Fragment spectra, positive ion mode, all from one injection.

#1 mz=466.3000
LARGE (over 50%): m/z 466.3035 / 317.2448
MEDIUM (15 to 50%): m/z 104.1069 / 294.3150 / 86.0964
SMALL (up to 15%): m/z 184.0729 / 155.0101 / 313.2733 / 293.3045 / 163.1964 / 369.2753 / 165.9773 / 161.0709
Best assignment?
Fragments with one fitting formula: 104.1069 C5H14NO+, 86.0964 C5H12N+. Possible markers: 104.1069 (choline). It comes off at 410 s.

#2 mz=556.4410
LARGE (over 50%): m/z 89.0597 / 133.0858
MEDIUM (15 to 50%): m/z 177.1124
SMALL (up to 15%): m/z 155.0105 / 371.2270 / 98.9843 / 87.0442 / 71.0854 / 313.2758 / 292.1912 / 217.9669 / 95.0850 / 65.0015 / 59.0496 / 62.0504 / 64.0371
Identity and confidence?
[M+NH4]+ of C28H58O9; probably Octaethylene glycol monododecyl ether, CCCCCCCCCCCCOCCOCCOCCOCCOCCOCCOCCOCCO or a near isomer. Likely class: Organooxygen compounds. It comes off at 411 s.
Chance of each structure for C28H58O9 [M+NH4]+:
  Octaethylene glycol monododecyl ether, CCCCCCCCCCCCOCCOCCOCCOCCOCCOCCOCCOCCO, p=0.74
  none of these, p=0.26
Peak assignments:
  371.2270 C16H35O9+ (loss of C12H27N)
  177.1124 C8H17O4+
  133.0858 C6H13O3+
  89.0597 C4H9O2+

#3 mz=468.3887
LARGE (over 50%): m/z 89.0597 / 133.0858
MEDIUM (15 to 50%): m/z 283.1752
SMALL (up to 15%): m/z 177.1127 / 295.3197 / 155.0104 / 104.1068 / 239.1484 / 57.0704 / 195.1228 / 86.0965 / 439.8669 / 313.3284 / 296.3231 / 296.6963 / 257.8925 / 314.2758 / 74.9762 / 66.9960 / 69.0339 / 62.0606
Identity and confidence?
Ion C24H54NO7+, likely [M+NH4]+ of C24H50O7; structure open. Likely class: Organooxygen compounds. It comes off at 412 s.
Chance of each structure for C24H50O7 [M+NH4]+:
  Hexaethylene glycol monododecyl ether, CCCCCCCCCCCCOCCOCCOCCOCCOCCOCCO, p=0.15
  CCCCCCCCCCC(C)OCCOCCOCCOCCOCCOCCO (in silico), p=0.05
  CCCCCCCC(CCCC)OCCOCCOCCOCCOCCOCCO, p=0.04
  none of these, p=0.76
Peak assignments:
  283.1752 C12H27O7+ (loss of C12H27N)

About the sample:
Sample origin: Mus musculus
Mass spectrometer: Q Exactive
Preparation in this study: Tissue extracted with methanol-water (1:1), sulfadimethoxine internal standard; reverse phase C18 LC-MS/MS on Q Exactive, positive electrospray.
Material: stomach
Extract: methanol-water (1:1)
Method: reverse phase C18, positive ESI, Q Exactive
Data set: ABX 3D Mouse Plates 1-16
